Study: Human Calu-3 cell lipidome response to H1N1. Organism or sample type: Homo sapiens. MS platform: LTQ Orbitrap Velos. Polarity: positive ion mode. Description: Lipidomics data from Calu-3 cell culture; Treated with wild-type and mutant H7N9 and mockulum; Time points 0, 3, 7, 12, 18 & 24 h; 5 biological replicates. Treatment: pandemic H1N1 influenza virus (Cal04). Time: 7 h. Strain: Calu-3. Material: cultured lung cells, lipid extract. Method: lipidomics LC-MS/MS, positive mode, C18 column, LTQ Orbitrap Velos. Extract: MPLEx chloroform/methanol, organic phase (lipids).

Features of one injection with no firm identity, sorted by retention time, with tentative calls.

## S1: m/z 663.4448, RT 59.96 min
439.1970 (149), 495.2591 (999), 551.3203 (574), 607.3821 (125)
Losses from the precursor: C4H8 to 607.3821. Tentative formulas, best first: C38H63O9+ (96% of fragment height). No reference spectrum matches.

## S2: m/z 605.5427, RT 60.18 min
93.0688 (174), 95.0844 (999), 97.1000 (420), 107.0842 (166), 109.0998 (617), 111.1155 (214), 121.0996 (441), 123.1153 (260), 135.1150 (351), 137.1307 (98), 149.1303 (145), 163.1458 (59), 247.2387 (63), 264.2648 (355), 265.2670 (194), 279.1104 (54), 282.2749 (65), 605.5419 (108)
Tentative composition C39H71O4+. The selected precursor is its M+2 isotope peak.

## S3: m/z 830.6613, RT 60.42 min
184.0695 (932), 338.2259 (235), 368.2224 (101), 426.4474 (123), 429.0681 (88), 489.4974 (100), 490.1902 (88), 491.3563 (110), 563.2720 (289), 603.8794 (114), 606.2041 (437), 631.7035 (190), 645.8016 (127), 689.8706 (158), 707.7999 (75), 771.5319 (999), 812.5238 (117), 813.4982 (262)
Tentative composition C47H93NO8P+.

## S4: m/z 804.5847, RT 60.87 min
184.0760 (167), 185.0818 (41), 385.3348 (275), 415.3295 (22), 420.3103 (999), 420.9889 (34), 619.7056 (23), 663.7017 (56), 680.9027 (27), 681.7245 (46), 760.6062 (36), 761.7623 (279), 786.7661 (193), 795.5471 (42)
Tentatively the lipid PE O-40:4 (C45H84NO7P, [M+Na]+). This ion alone may not settle the call. (p = 0.69)

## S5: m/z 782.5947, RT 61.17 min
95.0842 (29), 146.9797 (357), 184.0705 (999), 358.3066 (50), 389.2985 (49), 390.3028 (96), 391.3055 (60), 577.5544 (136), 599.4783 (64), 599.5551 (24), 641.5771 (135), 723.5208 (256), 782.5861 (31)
Losses from the precursor: C3H9N to 723.5208, C2H8NO4P to 641.5771. No confident formula. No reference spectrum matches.

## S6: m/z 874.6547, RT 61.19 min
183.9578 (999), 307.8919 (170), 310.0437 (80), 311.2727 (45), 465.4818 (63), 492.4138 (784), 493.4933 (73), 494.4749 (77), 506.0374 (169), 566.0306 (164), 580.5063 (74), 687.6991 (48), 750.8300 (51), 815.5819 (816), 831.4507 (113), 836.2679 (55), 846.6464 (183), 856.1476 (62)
Losses from the precursor: C3H9N to 815.5819. Tentative composition C48H93NO10P+. A better scan would help confirm this.

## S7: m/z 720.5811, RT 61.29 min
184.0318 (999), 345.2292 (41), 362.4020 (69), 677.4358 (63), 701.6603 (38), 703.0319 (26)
Tentative composition C40H81NO7P+. The selected precursor is its M+2 isotope peak. (p = 0.62)

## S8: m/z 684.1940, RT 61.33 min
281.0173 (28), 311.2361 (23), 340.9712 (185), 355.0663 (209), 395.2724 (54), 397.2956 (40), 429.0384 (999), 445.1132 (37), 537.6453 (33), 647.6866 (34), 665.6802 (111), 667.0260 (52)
Reads as siloxane background ion. A better scan would help confirm this. (p = 0.93)

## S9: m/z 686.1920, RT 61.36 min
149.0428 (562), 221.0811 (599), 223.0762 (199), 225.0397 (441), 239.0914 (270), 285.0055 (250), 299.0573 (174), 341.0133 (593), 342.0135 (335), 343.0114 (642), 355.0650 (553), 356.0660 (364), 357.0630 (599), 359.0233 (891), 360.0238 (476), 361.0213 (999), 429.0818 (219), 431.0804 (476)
Reads as siloxane background ion. (p = 0.95)

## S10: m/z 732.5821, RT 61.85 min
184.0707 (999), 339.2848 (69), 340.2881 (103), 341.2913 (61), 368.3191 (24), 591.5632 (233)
Losses from the precursor: C2H8NO4P to 591.5632. Tentative composition C41H81NO7P+. The selected precursor is its M+2 isotope peak.

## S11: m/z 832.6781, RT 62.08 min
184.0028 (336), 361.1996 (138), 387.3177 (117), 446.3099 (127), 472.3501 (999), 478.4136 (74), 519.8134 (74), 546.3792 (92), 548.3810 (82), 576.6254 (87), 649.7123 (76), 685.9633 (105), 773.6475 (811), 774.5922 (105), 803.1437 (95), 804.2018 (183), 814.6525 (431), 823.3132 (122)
Tentative composition C47H95NO8P+. A better scan would help confirm this.

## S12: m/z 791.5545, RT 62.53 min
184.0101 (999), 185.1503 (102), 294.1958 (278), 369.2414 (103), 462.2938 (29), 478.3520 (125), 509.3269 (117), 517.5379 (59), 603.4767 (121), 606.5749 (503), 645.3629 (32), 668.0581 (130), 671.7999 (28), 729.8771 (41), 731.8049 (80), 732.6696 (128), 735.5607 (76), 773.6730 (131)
Tentative composition C41H80N2O10P+. A better scan would help confirm this.

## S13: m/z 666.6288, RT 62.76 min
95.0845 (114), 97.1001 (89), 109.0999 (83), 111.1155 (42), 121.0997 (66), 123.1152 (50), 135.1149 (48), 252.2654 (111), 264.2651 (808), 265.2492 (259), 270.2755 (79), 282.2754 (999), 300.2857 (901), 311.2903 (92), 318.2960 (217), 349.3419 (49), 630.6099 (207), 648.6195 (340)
Losses from the precursor: H2O to 648.6195, 2 H2O to 630.6099. No confident formula. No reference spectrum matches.

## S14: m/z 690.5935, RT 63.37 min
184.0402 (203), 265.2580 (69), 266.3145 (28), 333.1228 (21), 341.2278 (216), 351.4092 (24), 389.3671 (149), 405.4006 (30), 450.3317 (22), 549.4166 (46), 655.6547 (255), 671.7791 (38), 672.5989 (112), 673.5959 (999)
Reads as inorganic or metal-containing ion. A better scan would help confirm this. (p = 0.78)

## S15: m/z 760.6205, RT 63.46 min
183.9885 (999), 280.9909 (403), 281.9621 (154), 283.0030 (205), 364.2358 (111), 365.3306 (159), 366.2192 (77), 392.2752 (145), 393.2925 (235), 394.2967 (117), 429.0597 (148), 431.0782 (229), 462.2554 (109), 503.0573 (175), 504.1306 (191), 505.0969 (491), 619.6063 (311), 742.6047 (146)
Tentative composition C43H87NO7P+.
